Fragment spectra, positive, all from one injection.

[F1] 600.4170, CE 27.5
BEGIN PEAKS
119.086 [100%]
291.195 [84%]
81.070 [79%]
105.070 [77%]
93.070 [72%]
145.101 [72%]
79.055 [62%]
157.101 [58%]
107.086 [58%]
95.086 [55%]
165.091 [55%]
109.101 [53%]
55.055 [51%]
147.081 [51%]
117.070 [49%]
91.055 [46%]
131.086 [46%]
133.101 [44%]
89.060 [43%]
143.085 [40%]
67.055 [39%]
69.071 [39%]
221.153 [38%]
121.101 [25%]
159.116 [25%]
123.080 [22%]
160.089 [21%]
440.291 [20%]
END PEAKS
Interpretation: Small ions: 159.116 C12H15+, 157.101 C12H13+, 145.101 C11H13+, 143.085 C11H11+, 133.101 C10H13+, 131.086 C10H11+, 123.080 C8H11O+, 121.101 C9H13+, 119.086 C9H11+, 117.070 C9H9+, 109.101 C8H13+, 107.086 C8H11+, 105.070 C8H9+, 95.086 C7H11+, 93.070 C7H9+, 91.055 C7H7+, 89.060 C4H9O2+, 81.070 C6H9+, 79.055 C6H7+, 67.055 C5H7+. Commonly read as 91.055 (benzyl or tropylium), 89.060 (polyethylene glycol unit), though other structures fit. Formula: undetermined. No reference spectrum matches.

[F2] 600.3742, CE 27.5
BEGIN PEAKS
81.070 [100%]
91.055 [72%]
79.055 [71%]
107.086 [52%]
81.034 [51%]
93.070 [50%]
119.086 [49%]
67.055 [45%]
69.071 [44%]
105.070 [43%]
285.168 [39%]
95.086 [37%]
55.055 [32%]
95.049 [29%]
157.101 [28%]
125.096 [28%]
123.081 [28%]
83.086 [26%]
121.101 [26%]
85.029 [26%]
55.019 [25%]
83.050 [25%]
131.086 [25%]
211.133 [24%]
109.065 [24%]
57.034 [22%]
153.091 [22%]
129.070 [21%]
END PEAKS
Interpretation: Likely formula C31H50O10 ([M+NH4]+, ion C31H54NO10+).
Peak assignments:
55.019: C3H3O+
55.055: C4H7+
57.034: C3H5O+
67.055: C5H7+
69.071: C5H9+
79.055: C6H7+
81.034: C5H5O+
81.070: C6H9+
83.050: C5H7O+
83.086: C6H11+
85.029: C4H5O2+
91.055: C7H7+
93.070: C7H9+
95.049: C6H7O+
95.086: C7H11+
105.070: C8H9+
107.086: C8H11+
109.065: C7H9O+
119.086: C9H11+
121.101: C9H13+
123.081: C8H11O+
125.096: C8H13O+
129.070: C10H9+
131.086: C10H11+
153.091: C9H13O2+
157.101: C12H13+
211.133: C12H19O3+

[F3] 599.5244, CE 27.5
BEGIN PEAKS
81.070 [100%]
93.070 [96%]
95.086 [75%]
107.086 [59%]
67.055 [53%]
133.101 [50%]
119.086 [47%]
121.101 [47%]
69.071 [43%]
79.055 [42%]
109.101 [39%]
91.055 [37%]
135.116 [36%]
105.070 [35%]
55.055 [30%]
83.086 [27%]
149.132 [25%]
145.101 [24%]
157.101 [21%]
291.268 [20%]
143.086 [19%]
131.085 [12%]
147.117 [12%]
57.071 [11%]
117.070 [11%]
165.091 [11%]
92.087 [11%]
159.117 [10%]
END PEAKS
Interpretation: Formula candidates: C36H71O6+ (score 0.86, explains 89%). If right, neutral C36H70O6, [M+H]+. Under C36H71O6+: fragments: 291.268 C20H35O+, 165.091 C10H13O2+, 159.117 C12H15+, 157.101 C12H13+, 149.132 C11H17+, 147.117 C11H15+, 145.101 C11H13+, 143.086 C11H11+, 135.116 C10H15+, 133.101 C10H13+, 131.085 C10H11+, 121.101 C9H13+, 119.086 C9H11+, 117.070 C9H9+, 109.101 C8H13+, 107.086 C8H11+, 105.070 C8H9+, 95.086 C7H11+, 93.070 C7H9+, 91.055 C7H7+, 83.086 C6H11+, 81.070 C6H9+, 79.055 C6H7+, 69.071 C5H9+, 67.055 C5H7+, 57.071 C4H9+, 55.055 C4H7+. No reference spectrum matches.

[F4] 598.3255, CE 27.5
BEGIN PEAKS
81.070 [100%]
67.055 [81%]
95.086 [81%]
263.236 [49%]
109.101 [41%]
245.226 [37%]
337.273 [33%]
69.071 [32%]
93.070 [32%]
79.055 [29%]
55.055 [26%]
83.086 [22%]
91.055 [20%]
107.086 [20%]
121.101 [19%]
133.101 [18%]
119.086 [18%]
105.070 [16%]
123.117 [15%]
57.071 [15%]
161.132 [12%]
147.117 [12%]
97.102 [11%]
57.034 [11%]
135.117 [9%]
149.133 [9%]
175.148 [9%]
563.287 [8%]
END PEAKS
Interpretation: Tentatively the lipid SQMG 18:2 (C27H48O11S, [M+NH4]+).
Peak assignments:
55.055: C4H7+
57.034: C3H5O+
57.071: C4H9+
67.055: C5H7+
69.071: C5H9+
79.055: C6H7+
81.070: C6H9+
83.086: C6H11+
91.055: C7H7+
93.070: C7H9+
95.086: C7H11+
97.102: C7H13+
105.070: C8H9+
107.086: C8H11+
109.101: C8H13+
119.086: C9H11+
121.101: C9H13+
123.117: C9H15+
133.101: C10H13+
135.117: C10H15+
147.117: C11H15+
149.133: C11H17+
161.132: C12H17+
175.148: C13H19+
245.226: C18H29+
263.236: C18H31O+
337.273: C21H37O3+
563.287: C27H47O10S+ (loss of H2O + NH3)

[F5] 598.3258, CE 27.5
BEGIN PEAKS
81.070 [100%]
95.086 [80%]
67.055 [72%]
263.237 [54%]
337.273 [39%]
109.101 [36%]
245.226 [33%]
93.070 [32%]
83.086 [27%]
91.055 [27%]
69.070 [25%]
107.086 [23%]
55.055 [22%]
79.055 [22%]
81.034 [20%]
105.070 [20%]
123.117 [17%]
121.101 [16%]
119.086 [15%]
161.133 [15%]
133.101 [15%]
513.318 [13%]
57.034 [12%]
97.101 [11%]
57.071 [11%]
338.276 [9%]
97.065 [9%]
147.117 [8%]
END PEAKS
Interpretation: Tentatively the lipid SQMG 18:2 (C27H48O11S, [M+NH4]+).
Peak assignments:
55.055: C4H7+
57.034: C3H5O+
57.071: C4H9+
67.055: C5H7+
69.070: C5H9+
79.055: C6H7+
81.034: C5H5O+
81.070: C6H9+
83.086: C6H11+
91.055: C7H7+
93.070: C7H9+
95.086: C7H11+
97.065: C6H9O+
97.101: C7H13+
105.070: C8H9+
107.086: C8H11+
109.101: C8H13+
119.086: C9H11+
121.101: C9H13+
123.117: C9H15+
133.101: C10H13+
147.117: C11H15+
161.133: C12H17+
245.226: C18H29+
263.237: C18H31O+
337.273: C21H37O3+

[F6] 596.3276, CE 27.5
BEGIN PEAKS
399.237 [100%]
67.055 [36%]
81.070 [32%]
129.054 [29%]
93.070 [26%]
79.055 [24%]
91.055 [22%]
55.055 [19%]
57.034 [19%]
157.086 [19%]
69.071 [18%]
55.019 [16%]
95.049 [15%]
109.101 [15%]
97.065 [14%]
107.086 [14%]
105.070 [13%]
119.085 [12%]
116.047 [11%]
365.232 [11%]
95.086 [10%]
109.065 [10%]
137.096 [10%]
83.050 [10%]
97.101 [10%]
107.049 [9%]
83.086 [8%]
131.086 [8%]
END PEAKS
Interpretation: Likely formula C27H46O13 ([M+NH4]+, ion C27H50NO13+).
Peak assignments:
55.019: C3H3O+
55.055: C4H7+
57.034: C3H5O+
67.055: C5H7+
69.071: C5H9+
79.055: C6H7+
81.070: C6H9+
83.050: C5H7O+
83.086: C6H11+
91.055: C7H7+
93.070: C7H9+
95.049: C6H7O+
95.086: C7H11+
97.065: C6H9O+
97.101: C7H13+
105.070: C8H9+
107.049: C7H7O+
107.086: C8H11+
109.065: C7H9O+
109.101: C8H13+
119.085: C9H11+
129.054: C6H9O3+
131.086: C10H11+
137.096: C9H13O+
157.086: C8H13O3+
399.237: C21H35O7+

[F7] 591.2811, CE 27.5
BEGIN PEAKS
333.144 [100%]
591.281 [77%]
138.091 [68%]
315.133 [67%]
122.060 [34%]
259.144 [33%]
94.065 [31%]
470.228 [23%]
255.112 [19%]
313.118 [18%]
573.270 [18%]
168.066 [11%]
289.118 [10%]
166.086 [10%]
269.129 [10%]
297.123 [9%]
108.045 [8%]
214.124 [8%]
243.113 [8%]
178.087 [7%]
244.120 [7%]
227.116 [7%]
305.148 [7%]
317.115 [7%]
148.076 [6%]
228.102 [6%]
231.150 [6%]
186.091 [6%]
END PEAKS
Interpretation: Likely formula C32H38N4O7 ([M+H]+, ion C32H39N4O7+).
Peak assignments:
94.065: C6H8N+
108.045: C6H6NO+
122.060: C7H8NO+
138.091: C8H12NO+
148.076: C9H10NO+
166.086: C9H12NO2+
168.066: C8H10NO3+
178.087: C10H12NO2+
186.091: C12H12NO+
228.102: C14H14NO2+
231.150: C14H19N2O+
243.113: C14H15N2O2+
259.144: C15H19N2O2+
269.129: C16H17N2O2+
289.118: C15H17N2O4+
297.123: C17H17N2O3+
313.118: C17H17N2O4+
315.133: C17H19N2O4+
317.115: C16H17N2O5+
333.144: C17H21N2O5+
470.228: C25H32N3O6+
573.270: C32H37N4O6+ (loss of H2O)
591.281: C32H39N4O7+ precursor

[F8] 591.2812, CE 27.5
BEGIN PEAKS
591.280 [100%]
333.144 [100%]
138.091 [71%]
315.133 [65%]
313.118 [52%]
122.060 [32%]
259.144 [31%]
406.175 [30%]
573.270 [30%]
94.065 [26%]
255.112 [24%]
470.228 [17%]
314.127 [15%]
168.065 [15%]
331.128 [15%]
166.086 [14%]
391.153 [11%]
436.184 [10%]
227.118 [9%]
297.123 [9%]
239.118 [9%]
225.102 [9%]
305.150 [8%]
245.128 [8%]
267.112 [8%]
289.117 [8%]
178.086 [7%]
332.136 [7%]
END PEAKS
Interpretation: Likely formula C32H38N4O7 ([M+H]+, ion C32H39N4O7+).
Peak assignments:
94.065: C6H8N+
122.060: C7H8NO+
138.091: C8H12NO+
166.086: C9H12NO2+
168.065: C8H10NO3+
178.086: C10H12NO2+
225.102: C14H13N2O+
227.118: C14H15N2O+
239.118: C15H15N2O+
245.128: C14H17N2O2+
255.112: C15H15N2O2+
259.144: C15H19N2O2+
267.112: C16H15N2O2+
289.117: C15H17N2O4+
297.123: C17H17N2O3+
305.150: C16H21N2O4+
313.118: C17H17N2O4+
314.127: C17H18N2O4+•
315.133: C17H19N2O4+
333.144: C17H21N2O5+
406.175: C23H24N3O4+
470.228: C25H32N3O6+
573.270: C32H37N4O6+ (loss of H2O)
591.280: C32H39N4O7+ precursor

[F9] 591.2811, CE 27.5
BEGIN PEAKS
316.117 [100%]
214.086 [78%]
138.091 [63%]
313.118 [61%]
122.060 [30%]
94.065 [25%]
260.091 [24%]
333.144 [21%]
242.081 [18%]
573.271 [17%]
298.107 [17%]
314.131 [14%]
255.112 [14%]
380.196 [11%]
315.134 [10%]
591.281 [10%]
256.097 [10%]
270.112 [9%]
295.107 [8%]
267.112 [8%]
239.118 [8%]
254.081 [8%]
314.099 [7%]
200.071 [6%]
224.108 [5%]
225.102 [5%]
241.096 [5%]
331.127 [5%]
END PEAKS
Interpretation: Likely formula C32H38N4O7 ([M+H]+, ion C32H39N4O7+).
Peak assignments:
94.065: C6H8N+
122.060: C7H8NO+
138.091: C8H12NO+
200.071: C12H10NO2+
214.086: C13H12NO2+
224.108: C15H14NO+
225.102: C14H13N2O+
239.118: C15H15N2O+
241.096: C14H13N2O2+
242.081: C14H12NO3+
254.081: C15H12NO3+
255.112: C15H15N2O2+
256.097: C15H14NO3+
260.091: C14H14NO4+
267.112: C16H15N2O2+
270.112: C16H16NO3+
295.107: C17H15N2O3+
313.118: C17H17N2O4+
314.099: C12H16N3O7+
314.131: C22H18O2+•
315.134: C17H19N2O4+
316.117: C17H18NO5+
333.144: C17H21N2O5+
380.196: C22H26N3O3+
573.271: C32H37N4O6+ (loss of H2O)
591.281: C32H39N4O7+ precursor

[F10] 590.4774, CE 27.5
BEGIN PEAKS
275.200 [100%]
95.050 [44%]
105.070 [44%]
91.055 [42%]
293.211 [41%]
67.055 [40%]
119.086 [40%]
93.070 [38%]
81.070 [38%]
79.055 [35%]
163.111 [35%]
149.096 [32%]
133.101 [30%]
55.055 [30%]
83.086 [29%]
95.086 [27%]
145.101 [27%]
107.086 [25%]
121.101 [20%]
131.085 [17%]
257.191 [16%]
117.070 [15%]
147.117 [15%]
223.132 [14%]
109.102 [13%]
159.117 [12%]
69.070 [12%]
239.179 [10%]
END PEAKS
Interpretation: Formula candidates: C36H64NO5+ (score 0.88, explains 95%). If right, neutral C36H60O5, [M+NH4]+. Under C36H64NO5+: fragment formulas: 293.211 C18H29O3+, 275.200 C18H27O2+, 257.191 C18H25O+, 239.179 C18H23+, 163.111 C11H15O+, 159.117 C12H15+, 149.096 C10H13O+, 147.117 C11H15+, 145.101 C11H13+, 133.101 C10H13+, 131.085 C10H11+, 121.101 C9H13+, 119.086 C9H11+, 117.070 C9H9+, 109.102 C8H13+, 107.086 C8H11+, 105.070 C8H9+, 95.086 C7H11+, 95.050 C6H7O+, 93.070 C7H9+, 91.055 C7H7+, 83.086 C6H11+, 81.070 C6H9+, 79.055 C6H7+, 69.070 C5H9+, 67.055 C5H7+, 55.055 C4H7+. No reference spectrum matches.

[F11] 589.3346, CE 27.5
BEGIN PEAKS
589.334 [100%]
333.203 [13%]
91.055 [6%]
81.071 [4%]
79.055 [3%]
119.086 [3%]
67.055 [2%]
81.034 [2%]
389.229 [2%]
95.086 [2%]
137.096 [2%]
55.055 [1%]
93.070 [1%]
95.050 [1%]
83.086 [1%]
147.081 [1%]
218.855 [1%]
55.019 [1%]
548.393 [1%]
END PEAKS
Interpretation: Small ions: 119.086 C9H11+, 95.086 C7H11+, 95.050 C6H7O+, 93.070 C7H9+, 91.055 C7H7+, 83.086 C6H11+, 81.034 C5H5O+, 79.055 C6H7+. Commonly read as 91.055 (benzyl or tropylium), though other structures fit. Formula: undetermined. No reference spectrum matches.

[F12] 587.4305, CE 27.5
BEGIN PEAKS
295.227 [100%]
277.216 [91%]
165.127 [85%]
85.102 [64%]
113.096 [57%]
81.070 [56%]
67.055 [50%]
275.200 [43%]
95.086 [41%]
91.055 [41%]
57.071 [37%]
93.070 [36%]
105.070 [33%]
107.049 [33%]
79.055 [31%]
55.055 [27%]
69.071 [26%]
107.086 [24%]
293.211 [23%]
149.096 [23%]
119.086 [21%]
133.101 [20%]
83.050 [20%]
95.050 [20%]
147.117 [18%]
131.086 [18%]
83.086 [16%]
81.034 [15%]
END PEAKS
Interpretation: Formula candidates: C36H59O6+ (score 0.84, explains 91%). Under C36H59O6+: fragment formulas: 295.227 C18H31O3+, 293.211 C18H29O3+, 277.216 C18H29O2+, 275.200 C18H27O2+, 165.127 C11H17O+, 149.096 C10H13O+, 147.117 C11H15+, 133.101 C10H13+, 131.086 C10H11+, 119.086 C9H11+, 113.096 C7H13O+, 107.086 C8H11+, 107.049 C7H7O+, 105.070 C8H9+, 95.086 C7H11+, 95.050 C6H7O+, 93.070 C7H9+, 91.055 C7H7+, 85.102 C6H13+, 83.086 C6H11+, 83.050 C5H7O+, 81.070 C6H9+, 81.034 C5H5O+, 79.055 C6H7+, 69.071 C5H9+, 67.055 C5H7+, 57.071 C4H9+, 55.055 C4H7+. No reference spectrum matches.

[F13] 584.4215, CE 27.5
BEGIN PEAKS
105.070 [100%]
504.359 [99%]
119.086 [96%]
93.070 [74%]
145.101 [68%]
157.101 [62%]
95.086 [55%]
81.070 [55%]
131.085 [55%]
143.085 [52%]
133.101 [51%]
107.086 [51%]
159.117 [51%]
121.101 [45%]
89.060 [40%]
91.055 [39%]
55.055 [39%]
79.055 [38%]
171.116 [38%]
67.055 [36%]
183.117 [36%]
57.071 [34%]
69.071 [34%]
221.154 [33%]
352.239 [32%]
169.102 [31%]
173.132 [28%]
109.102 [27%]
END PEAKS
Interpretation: Small ions: 173.132 C13H17+, 169.102 C13H13+, 159.117 C12H15+, 157.101 C12H13+, 145.101 C11H13+, 143.085 C11H11+, 133.101 C10H13+, 131.085 C10H11+, 121.101 C9H13+, 119.086 C9H11+, 109.102 C8H13+, 107.086 C8H11+, 105.070 C8H9+, 95.086 C7H11+, 93.070 C7H9+, 91.055 C7H7+, 89.060 C4H9O2+, 81.070 C6H9+, 79.055 C6H7+, 69.071 C5H9+, 67.055 C5H7+, 57.071 C4H9+. Commonly read as 91.055 (benzyl or tropylium), 89.060 (polyethylene glycol unit), though other structures fit. Formula candidates: C38H54N3O2+ (score 0.20, explains 92%). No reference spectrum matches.

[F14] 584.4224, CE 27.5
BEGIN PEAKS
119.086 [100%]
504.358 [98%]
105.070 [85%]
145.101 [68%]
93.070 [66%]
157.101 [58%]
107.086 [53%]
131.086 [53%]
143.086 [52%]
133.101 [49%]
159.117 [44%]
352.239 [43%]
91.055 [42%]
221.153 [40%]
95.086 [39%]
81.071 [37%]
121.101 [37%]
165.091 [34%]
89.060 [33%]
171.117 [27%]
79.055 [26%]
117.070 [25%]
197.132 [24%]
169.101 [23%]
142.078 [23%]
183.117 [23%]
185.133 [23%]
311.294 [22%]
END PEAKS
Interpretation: Small ions: 171.117 C13H15+, 169.101 C13H13+, 159.117 C12H15+, 157.101 C12H13+, 145.101 C11H13+, 143.086 C11H11+, 133.101 C10H13+, 131.086 C10H11+, 121.101 C9H13+, 119.086 C9H11+, 117.070 C9H9+, 107.086 C8H11+, 105.070 C8H9+, 95.086 C7H11+, 93.070 C7H9+, 91.055 C7H7+, 89.060 C4H9O2+, 81.071 C6H9+, 79.055 C6H7+. Commonly read as 91.055 (benzyl or tropylium), 89.060 (polyethylene glycol unit), though other structures fit. Formula: undetermined. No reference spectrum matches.

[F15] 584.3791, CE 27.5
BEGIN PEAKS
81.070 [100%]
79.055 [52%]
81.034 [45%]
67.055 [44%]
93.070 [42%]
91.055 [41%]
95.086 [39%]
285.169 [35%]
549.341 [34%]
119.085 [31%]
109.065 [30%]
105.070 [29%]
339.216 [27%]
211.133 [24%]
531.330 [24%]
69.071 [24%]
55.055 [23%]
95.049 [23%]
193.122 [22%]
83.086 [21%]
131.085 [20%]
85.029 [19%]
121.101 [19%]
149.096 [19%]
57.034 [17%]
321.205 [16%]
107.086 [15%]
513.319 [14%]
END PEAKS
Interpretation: Mass differences fit H2O + NH3 to 549.341. Formula candidates: C31H54NO9+ (score 0.75, explains 96%). Under C31H54NO9+: fragments: 549.341 C31H49O8+, 531.330 C31H47O7+, 513.319 C31H45O6+, 339.216 C19H31O5+, 321.205 C19H29O4+, 285.169 C15H25O5+, 211.133 C12H19O3+, 193.122 C12H17O2+, 149.096 C10H13O+, 131.085 C10H11+, 121.101 C9H13+, 119.085 C9H11+, 109.065 C7H9O+, 107.086 C8H11+, 105.070 C8H9+, 95.086 C7H11+, 95.049 C6H7O+, 93.070 C7H9+, 91.055 C7H7+, 85.029 C4H5O2+, 83.086 C6H11+, 81.070 C6H9+, 81.034 C5H5O+, 79.055 C6H7+, 69.071 C5H9+, 67.055 C5H7+, 57.034 C3H5O+, 55.055 C4H7+. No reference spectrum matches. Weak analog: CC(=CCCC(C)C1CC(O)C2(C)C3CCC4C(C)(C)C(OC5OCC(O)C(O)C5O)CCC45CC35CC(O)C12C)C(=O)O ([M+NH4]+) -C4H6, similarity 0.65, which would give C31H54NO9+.

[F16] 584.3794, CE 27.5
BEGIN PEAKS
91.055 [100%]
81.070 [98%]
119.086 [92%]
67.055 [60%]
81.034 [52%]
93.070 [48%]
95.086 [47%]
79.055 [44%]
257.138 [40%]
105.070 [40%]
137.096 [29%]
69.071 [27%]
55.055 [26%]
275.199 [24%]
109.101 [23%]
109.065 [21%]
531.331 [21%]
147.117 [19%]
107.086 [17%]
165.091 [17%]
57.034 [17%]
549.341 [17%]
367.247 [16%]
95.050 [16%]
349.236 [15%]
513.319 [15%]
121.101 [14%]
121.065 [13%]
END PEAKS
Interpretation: Mass differences fit H2O + NH3 to 549.341. Formula candidates: C31H54NO9+ (score 0.78, explains 92%). Under C31H54NO9+: main product ions: 549.341 C31H49O8+, 531.331 C31H47O7+, 367.247 C21H35O5+, 257.138 C13H21O5+, 165.091 C10H13O2+, 147.117 C11H15+, 137.096 C9H13O+, 121.101 C9H13+, 121.065 C8H9O+, 119.086 C9H11+, 109.101 C8H13+, 109.065 C7H9O+, 107.086 C8H11+, 105.070 C8H9+, 95.086 C7H11+, 95.050 C6H7O+, 93.070 C7H9+, 91.055 C7H7+, 81.070 C6H9+, 81.034 C5H5O+, 79.055 C6H7+, 69.071 C5H9+, 67.055 C5H7+, 57.034 C3H5O+, 55.055 C4H7+. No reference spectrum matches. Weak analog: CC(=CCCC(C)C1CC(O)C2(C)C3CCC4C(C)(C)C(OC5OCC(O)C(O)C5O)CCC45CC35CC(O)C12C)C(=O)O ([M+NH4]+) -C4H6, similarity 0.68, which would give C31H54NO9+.

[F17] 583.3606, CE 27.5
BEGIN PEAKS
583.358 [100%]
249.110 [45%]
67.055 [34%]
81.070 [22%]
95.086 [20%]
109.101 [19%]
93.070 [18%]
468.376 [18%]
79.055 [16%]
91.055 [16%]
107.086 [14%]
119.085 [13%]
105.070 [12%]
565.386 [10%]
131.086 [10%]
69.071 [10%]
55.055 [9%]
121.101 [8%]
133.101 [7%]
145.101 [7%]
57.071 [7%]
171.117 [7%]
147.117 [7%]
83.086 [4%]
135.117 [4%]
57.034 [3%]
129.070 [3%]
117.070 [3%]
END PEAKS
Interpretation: Likely formula C33H52O7 ([M+Na]+, ion C33H52NaO7+).
Peak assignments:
55.055: C4H7+
57.034: C3H5O+
57.071: C4H9+
67.055: C5H7+
69.071: C5H9+
79.055: C6H7+
81.070: C6H9+
83.086: C6H11+
91.055: C7H7+
93.070: C7H9+
95.086: C7H11+
105.070: C8H9+
107.086: C8H11+
109.101: C8H13+
117.070: C9H9+
119.085: C9H11+
121.101: C9H13+
129.070: C10H9+
131.086: C10H11+
133.101: C10H13+
135.117: C10H15+
145.101: C11H13+
147.117: C11H15+
171.117: C13H15+
249.110: C12H18NaO4+
583.358: C33H52NaO7+ precursor

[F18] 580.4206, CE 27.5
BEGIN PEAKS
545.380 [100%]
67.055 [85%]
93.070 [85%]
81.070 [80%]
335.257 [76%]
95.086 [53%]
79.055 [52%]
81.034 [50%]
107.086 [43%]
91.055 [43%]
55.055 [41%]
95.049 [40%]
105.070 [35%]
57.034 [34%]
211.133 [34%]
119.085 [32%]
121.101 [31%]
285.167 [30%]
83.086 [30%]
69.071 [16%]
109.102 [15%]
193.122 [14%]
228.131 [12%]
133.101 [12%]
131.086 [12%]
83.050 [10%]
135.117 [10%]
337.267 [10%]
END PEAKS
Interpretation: Likely formula C33H54O7 ([M+NH4]+, ion C33H58NO7+).
Peak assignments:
55.055: C4H7+
57.034: C3H5O+
67.055: C5H7+
69.071: C5H9+
79.055: C6H7+
81.034: C5H5O+
81.070: C6H9+
83.050: C5H7O+
83.086: C6H11+
91.055: C7H7+
93.070: C7H9+
95.049: C6H7O+
95.086: C7H11+
105.070: C8H9+
107.086: C8H11+
109.102: C8H13+
119.085: C9H11+
121.101: C9H13+
131.086: C10H11+
133.101: C10H13+
135.117: C10H15+
193.122: C12H17O2+
211.133: C12H19O3+
335.257: C21H35O3+

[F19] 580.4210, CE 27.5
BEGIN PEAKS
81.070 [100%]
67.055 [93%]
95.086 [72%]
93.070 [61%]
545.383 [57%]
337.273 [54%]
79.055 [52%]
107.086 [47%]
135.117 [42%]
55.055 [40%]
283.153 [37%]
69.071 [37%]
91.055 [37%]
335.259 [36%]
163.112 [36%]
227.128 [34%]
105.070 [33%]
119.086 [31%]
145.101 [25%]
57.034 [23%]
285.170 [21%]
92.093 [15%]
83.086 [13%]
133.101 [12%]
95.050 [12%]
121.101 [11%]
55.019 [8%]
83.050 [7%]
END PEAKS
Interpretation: Ion formula probably C33H58NO7+.
Peak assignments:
55.019: C3H3O+
55.055: C4H7+
57.034: C3H5O+
67.055: C5H7+
69.071: C5H9+
79.055: C6H7+
81.070: C6H9+
83.050: C5H7O+
83.086: C6H11+
91.055: C7H7+
93.070: C7H9+
95.050: C6H7O+
95.086: C7H11+
105.070: C8H9+
107.086: C8H11+
119.086: C9H11+
121.101: C9H13+
133.101: C10H13+
135.117: C10H15+
145.101: C11H13+
163.112: C11H15O+
227.128: C12H19O4+
283.153: C15H23O5+
285.170: C15H25O5+
335.259: C21H35O3+
337.273: C21H37O3+
545.383: C33H53O6+ (loss of H2O + NH3)

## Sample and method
Species named by the depositors: Cycas revoluta
Instrument: Q Exactive
Data set: Reference metabolome of Cycas revoluta, several tissues, redundant spectra removed
